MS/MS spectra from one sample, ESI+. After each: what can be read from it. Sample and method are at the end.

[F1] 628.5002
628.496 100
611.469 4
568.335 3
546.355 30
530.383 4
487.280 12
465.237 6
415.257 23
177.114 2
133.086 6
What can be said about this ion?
Ion formula probably C32H70NO10+. This scan alone may not settle the call. Retention time: 2.2 min.

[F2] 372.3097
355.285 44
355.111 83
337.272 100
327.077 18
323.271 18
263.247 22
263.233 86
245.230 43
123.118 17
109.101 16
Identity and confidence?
Composition C21H42NO4+; not identified further. This scan alone may not settle the call. Retention time: 2.2 min.

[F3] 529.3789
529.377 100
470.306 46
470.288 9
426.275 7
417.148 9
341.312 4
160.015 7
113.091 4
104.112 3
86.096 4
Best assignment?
Precursor loses C3H9N to 470.306. Fragments with one fitting formula: 86.096 C5H12N+. No formula scored well. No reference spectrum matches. Retention time: 2.2 min.

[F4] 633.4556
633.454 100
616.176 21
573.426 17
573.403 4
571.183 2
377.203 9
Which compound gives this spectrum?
Ion formula probably C32H66NaO10+. Another ion of the same compound would help confirm this. Retention time: 2.3 min.

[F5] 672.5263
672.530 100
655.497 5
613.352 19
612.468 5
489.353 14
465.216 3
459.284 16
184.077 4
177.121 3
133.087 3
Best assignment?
Composition C34H74NO11+; not identified further. This scan alone may not settle the call. Retention time: 2.3 min.

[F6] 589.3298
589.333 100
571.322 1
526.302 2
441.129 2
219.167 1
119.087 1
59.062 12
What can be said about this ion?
Ion formula probably C35H45N2O6+. Another ion of the same compound would help confirm this. Retention time: 2.5 min.

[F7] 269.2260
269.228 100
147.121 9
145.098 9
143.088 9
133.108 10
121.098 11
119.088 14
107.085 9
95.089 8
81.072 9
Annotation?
Ion formula probably C20H29+. Retention time: 2.6 min.

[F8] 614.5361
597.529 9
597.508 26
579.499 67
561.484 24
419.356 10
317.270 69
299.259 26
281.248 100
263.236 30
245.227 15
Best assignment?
Likely formula C36H68O6 ([M+NH4]+, ion C36H72NO6+). Retention time: 2.7 min.
Annotated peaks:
m/z 597.508 C36H69O6+ (loss of NH3)
m/z 579.499 C36H67O5+ (loss of H2O + NH3)
m/z 317.270 C18H37O4+
m/z 299.259 C18H35O3+
m/z 281.248 C18H33O2+
m/z 263.236 C18H31O+
m/z 245.227 C18H29+

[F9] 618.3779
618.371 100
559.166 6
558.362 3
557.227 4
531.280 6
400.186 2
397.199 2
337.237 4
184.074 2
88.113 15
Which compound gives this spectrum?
Fragments with one fitting formula: 88.113 C5H14N+. No formula scored well. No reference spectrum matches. Retention time: 2.8 min.

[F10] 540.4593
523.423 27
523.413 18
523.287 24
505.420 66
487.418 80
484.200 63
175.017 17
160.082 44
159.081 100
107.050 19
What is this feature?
Fragments with one fitting formula: 107.050 C7H7O+. No formula scored well. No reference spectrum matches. Retention time: 2.9 min.

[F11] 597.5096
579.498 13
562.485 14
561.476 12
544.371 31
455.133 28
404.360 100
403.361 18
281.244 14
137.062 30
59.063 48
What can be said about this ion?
Ion formula probably C36H69O6+. Another ion of the same compound would help confirm this. Retention time: 2.9 min.

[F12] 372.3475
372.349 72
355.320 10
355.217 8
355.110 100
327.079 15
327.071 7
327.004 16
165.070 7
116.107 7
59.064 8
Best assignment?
Ion formula probably C22H46NO3+. Retention time: 3.3 min.

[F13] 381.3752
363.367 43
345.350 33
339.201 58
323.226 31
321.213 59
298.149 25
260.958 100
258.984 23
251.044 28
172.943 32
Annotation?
Precursor loses H2O to 363.367. No formula scored well. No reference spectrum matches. Retention time: 3.3 min.

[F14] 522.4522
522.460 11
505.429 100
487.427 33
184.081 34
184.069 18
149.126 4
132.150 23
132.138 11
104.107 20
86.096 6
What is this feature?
Precursor loses NH3 to 505.429. Fragments with one fitting formula: 132.150 C6H18N3+, 132.138 C7H18NO+, 104.107 C5H14NO+, 86.096 C5H12N+. Possible markers: 104.107 (choline). No formula scored well. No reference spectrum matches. Retention time: 3.4 min.

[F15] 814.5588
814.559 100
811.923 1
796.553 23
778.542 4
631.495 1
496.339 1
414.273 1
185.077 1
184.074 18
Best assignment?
Ion formula probably C44H81NO10P+. Likely class: Glycerophospholipids. Retention time: 3.7 min.
Annotated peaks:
m/z 814.559 C44H81NO10P+ (precursor)
m/z 796.553 C44H79NO9P+ (loss of H2O)
m/z 778.542 C44H77NO8P+ (loss of 2 H2O)
m/z 631.495 C39H67O6+
m/z 184.074 C5H15NO4P+

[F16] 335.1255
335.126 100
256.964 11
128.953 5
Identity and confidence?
Ion formula probably C19H20NaO4+. Another ion of the same compound would help confirm this. Retention time: 4.4 min.

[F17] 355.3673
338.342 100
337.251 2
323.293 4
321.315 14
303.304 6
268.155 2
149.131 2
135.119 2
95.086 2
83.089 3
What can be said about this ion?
Tentatively the lipid FA 22:1 amide (C22H43NO, [M+NH4]+). Another ion of the same compound would help confirm this. Retention time: 4.5 min.
Annotated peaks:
m/z 338.342 C22H44NO+ (loss of NH3)

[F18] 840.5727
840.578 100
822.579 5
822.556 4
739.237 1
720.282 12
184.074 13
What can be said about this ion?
Ion formula probably C46H83NO10P+. Retention time: 4.7 min.

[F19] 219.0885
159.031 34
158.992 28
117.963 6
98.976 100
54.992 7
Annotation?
Likely metal adduct ion. Retention time: 5.1 min.

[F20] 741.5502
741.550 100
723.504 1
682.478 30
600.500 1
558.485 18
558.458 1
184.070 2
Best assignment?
Likely formula C39H79N2O7P ([M+Na]+, ion C39H79N2NaO7P+). Likely class: Sphingolipids. Retention time: 5.5 min.
Annotated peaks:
m/z 741.550 C39H79N2NaO7P+ (precursor)
m/z 682.478 C36H70NNaO7P+ (loss of C3H9N)
m/z 558.485 C34H65NNaO3+

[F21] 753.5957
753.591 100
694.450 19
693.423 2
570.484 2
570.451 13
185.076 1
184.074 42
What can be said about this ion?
Likely formula C43H81N2O6P ([M+H]+, ion C43H82N2O6P+). Retention time: 5.6 min.
Annotated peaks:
m/z 753.591 C43H82N2O6P+ (precursor)
m/z 184.074 C5H15NO4P+

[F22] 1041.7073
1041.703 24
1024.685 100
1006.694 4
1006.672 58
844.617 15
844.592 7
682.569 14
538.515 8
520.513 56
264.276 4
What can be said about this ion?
Likely formula C52H97NO18 ([M+NH4]+, ion C52H101N2O18+). Retention time: 5.7 min.
Annotated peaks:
m/z 1041.703 C52H101N2O18+ (precursor)
m/z 1024.685 C52H98NO18+ (loss of NH3)
m/z 1006.672 C52H96NO17+ (loss of H2O + NH3)
m/z 844.617 C46H86NO12+
Candidates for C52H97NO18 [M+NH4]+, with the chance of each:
CCCCCCCCCCCCCC=CC(O)C(COC1OC(CO)C(OC2OC(CO)C(OC3OC(CO)C(O)C(O)C3O)C(O)C2O)C(O)C1O)NC(=O)CCCCCCCCCCCCCCC (30%)
iGb3Cer d18:0/16:1, CCCCCCCCCC=CCCCCC(=O)NC(COC1OC(CO)C(OC2OC(CO)C(O)C(OC3OC(CO)C(O)C(O)C3O)C2O)C(O)C1O)C(O)CCCCCCCCCCCCCCC (9%)
CCCCCCCCCCCCCC=CC(O)C(COC1OC(COC2OC(COC3OC(CO)C(O)C(O)C3O)C(O)C(O)C2O)C(O)C(O)C1O)NC(=O)CCCCCCCCCCCCCCC (6%)
CCCCCCCCCCC=CCCCCCCCCCCCC(=O)NC(COC1OC(CO)C(OC2OC(CO)C(OC3OC(CO)C(O)C(O)C3O)C(O)C2O)C(O)C1O)C(O)CCCCCCC (3%)
something else (52%)

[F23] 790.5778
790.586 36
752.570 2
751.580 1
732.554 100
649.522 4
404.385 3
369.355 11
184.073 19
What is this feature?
Ion formula probably C46H81NO7P+. This scan alone may not settle the call. Some main peaks are unassigned, so the spectrum may be mixed. Retention time: 6.0 min.

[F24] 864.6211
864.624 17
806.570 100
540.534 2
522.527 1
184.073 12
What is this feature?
Ion formula probably C46H88NO13+. The selected precursor is its M+2 isotope peak. Retention time: 6.1 min.

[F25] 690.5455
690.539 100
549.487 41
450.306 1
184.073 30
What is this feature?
Probably PC O-30:1, C38H76NO7P, as [M+H]+. This scan alone may not settle the call. Retention time: 6.2 min.
Annotated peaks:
m/z 690.539 C38H77NO7P+ (precursor)
m/z 549.487 C35H65O4+
m/z 184.073 C5H15NO4P+

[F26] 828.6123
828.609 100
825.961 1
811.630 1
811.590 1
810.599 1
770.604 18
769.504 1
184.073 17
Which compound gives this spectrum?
Tentatively the lipid PC 38:3;O (C46H86NO9P, [M+H]+). Retention time: 6.7 min.
Annotated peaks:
m/z 828.609 C46H87NO9P+ (precursor)
m/z 811.590 C46H84O9P+ (loss of NH3)
m/z 810.599 C46H85NO8P+ (loss of H2O)
m/z 770.604 C44H85NO7P+ (loss of C2H2O2)
m/z 184.073 C5H15NO4P+

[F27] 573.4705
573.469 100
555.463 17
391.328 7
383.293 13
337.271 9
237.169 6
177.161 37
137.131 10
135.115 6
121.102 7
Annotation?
Precursor loses H2O to 555.463. Fragments with one fitting formula: 121.102 C9H13+. No formula scored well. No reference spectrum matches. Retention time: 6.8 min.

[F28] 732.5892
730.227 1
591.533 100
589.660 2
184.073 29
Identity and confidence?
Probably PC O-33:1, C41H82NO7P, as [M+H]+. Retention time: 7.0 min.
Annotated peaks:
m/z 591.533 C38H71O4+
m/z 184.073 C5H15NO4P+

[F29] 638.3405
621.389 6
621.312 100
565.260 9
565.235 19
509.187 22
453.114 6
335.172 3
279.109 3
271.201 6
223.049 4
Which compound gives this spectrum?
Ion formula probably C33H54NO7P2+. Retention time: 7.1 min.
Annotated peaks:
m/z 621.312 C33H51O7P2+ (loss of NH3)
m/z 509.187 C25H35O7P2+
m/z 223.049 C4H17O6P2+
Candidates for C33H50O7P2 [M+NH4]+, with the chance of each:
CC(C)(C)c1ccc(OP2OCC3(CO2)COP(=O)(Oc2ccc(C(C)(C)C)cc2C(C)(C)C)OC3)c(C(C)(C)C)c1 (20%)
something else (80%)

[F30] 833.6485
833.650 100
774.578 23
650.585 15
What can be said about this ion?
Lipid SM 42:3;O2 (C47H91N2O6P, [M+Na]+); chains and positions are not fixed. Retention time: 7.2 min.
Annotated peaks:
m/z 833.650 C47H91N2NaO6P+ (precursor)
m/z 774.578 C44H82NNaO6P+ (loss of C3H9N)

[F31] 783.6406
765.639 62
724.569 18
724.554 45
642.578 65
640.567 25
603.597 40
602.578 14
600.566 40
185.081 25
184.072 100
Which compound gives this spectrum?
Ion formula probably C43H89N2NaO6P+. Another ion of the same compound would help confirm this. Retention time: 7.3 min.

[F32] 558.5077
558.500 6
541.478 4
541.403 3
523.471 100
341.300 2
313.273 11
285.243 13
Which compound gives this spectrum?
Ion formula probably C33H68NO5+. Retention time: 7.3 min.
Annotated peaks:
m/z 523.471 C33H63O4+ (loss of H2O + NH3)
m/z 313.273 C19H37O3+
m/z 285.243 C17H33O3+

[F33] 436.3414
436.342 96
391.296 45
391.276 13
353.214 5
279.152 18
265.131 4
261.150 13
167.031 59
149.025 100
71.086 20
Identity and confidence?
Composition C26H46NO4+; not identified further. This scan alone may not settle the call. Retention time: 7.5 min.

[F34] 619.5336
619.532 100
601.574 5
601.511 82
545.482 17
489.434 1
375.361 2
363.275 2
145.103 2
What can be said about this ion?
Composition C39H71O5+; not identified further. This scan alone may not settle the call. Retention time: 7.7 min.

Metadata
Run type: pooled QC
Method: positive ion mode
Data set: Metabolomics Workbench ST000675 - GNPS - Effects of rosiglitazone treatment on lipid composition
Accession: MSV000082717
